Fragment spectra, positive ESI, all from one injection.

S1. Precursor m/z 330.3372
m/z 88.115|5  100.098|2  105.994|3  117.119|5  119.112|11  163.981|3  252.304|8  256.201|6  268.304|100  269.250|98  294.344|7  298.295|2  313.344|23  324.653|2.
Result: Tentative composition C20H44NO2+. This scan alone may not settle the call. Much of the strong signal is not assigned to this ion. RT 12.6 min.

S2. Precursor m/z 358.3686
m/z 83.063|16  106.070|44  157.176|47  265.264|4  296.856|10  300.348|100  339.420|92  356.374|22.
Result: Tentative composition C22H48NO2+. Much of the strong signal is not assigned to this ion. RT 12.6 min.

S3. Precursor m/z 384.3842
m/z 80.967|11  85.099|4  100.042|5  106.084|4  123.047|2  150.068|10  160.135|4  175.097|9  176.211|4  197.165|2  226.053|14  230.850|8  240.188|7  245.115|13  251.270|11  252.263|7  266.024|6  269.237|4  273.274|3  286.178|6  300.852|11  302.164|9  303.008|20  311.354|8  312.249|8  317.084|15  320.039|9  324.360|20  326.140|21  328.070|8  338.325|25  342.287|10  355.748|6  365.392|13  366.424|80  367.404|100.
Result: Tentative composition C24H50NO2+. Much of the strong signal is not assigned to this ion. RT 12.5 min.

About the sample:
Sample origin: Homo sapiens
MS platform: LTQ Orbitrap Velos
Material: cells
Treatment: viral protein orf10 plasmid
Strain: HEK293T
Time: 48 h
Data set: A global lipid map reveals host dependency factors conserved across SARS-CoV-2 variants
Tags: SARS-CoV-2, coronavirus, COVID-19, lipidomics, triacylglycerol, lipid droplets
